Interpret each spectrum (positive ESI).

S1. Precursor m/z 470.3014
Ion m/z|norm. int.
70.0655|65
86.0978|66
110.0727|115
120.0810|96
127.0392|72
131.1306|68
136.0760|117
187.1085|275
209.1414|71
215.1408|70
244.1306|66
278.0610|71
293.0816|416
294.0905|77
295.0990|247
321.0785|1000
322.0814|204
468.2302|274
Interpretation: By mass alone: 120.0810 C8H10N+, 70.0655 C4H8N+. RT = 223 s

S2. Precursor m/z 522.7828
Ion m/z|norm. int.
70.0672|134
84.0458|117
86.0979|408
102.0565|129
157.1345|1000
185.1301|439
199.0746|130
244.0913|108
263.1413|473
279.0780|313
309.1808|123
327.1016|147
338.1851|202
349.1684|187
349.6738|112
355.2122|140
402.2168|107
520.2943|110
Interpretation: By mass alone: 157.1345 C8H17N2O+. RT = 217 s

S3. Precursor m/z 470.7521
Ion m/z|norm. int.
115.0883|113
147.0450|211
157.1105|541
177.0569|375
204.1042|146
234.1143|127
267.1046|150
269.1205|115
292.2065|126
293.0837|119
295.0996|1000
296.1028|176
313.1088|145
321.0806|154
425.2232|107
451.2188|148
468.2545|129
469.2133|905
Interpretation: Unknown. RT = 236 s

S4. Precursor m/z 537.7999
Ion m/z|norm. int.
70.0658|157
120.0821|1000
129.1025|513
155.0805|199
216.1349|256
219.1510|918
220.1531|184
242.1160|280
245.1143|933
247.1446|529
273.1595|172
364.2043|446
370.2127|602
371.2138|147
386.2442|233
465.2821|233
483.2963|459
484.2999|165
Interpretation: By mass alone: 70.0658 C4H8N+. RT = 216 s

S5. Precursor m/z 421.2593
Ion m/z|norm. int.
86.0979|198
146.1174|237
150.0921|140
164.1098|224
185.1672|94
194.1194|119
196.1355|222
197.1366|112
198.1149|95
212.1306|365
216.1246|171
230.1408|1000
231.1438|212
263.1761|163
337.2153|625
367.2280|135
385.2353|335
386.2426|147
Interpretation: Neutral losses: 3 H2O to 367.2280. By mass alone: 150.0921 C9H12NO+. RT = 232 s

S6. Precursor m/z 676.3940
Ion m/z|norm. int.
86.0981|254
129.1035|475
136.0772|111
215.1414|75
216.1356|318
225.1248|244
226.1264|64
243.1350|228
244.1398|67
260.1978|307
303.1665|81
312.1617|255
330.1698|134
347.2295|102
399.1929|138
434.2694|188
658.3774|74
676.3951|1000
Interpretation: By mass alone: 129.1035 C6H13N2O+. RT = 221 s

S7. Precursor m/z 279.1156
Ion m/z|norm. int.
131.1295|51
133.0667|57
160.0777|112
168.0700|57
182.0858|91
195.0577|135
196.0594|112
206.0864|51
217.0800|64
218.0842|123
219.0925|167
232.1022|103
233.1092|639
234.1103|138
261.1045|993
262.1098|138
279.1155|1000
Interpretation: Neutral losses: H2O to 261.1045, CH2O2 to 233.1092. Candidate ion formulas, none certain: C16H20ClO2+ (score 0.21, explains 71%). RT = 232 s

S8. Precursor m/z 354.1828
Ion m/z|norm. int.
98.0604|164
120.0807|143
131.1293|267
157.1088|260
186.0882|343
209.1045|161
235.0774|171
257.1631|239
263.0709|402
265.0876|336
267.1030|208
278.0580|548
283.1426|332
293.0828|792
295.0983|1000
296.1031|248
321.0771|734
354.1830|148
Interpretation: By mass alone: 131.1293 C5H15N4+, 120.0807 C8H10N+. RT = 213 s

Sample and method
Source given for the study: food metagenome
Acquired on: maXis
Preparation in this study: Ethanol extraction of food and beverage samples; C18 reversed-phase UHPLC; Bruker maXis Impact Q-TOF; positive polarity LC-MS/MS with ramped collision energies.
Extract: ethanol
Method: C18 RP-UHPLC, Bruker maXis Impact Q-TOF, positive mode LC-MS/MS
Material: food and beverage
Data set: Global Foodomics dataset 3500
MassIVE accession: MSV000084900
